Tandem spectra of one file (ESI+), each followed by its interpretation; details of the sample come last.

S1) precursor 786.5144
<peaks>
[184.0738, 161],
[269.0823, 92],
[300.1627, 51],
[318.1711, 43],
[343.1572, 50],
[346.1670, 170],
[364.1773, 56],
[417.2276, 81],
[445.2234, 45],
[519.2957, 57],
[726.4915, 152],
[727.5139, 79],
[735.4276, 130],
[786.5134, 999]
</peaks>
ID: Precursor loses C2H4O2 to 726.4915. Formula: undetermined. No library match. Eluted at 429 s.

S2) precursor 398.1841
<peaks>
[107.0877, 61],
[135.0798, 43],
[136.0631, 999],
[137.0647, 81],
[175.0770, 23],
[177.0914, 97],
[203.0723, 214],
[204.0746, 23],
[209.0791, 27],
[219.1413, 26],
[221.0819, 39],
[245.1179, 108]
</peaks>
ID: C20H24N5O4+; most likely C20H23N5O4 as [M+H]+. No structure assigned. A better scan would help confirm this. Eluted at 203 s.
Peak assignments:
- m/z 245.1179 C15H17O3+
- m/z 203.0723 C12H11O3+
- m/z 177.0914 C11H13O2+
- m/z 136.0631 C5H6N5+

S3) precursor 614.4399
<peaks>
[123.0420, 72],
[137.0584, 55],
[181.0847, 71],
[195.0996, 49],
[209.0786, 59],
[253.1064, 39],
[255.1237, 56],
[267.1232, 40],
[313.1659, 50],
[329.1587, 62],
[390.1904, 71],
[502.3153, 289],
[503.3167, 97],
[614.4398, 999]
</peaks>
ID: Tentative formulas, best first: C32H60N3O8+, score 0.11. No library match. Eluted at 434 s.

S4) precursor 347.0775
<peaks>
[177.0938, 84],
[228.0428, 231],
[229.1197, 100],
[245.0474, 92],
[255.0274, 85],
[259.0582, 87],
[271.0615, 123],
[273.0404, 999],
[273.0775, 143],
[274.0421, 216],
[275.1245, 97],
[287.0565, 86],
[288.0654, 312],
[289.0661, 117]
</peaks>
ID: Tentative composition C17H15O8+. Eluted at 216 s.
Peak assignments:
- m/z 287.0565 C15H11O6+ (loss of C2H4O2)
- m/z 273.0775 C15H13O5+ (loss of C2H2O3)
- m/z 273.0404 C14H9O6+ (loss of C3H6O2)
- m/z 271.0615 C15H11O5+ (loss of C2H4O3)
- m/z 245.0474 C13H9O5+

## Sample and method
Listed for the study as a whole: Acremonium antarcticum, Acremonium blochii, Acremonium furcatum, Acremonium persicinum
Mass spectrometer: impact HD
Preparation in this study: Fungi grown on Cheerios-based medium, extracted, analysed by LC-MS/MS on a Bruker impact HD QTOF.
Run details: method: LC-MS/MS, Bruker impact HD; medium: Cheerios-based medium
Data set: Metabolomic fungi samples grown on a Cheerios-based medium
Tags: Metabolomic, fungi, Microbes, Cheerios
MassIVE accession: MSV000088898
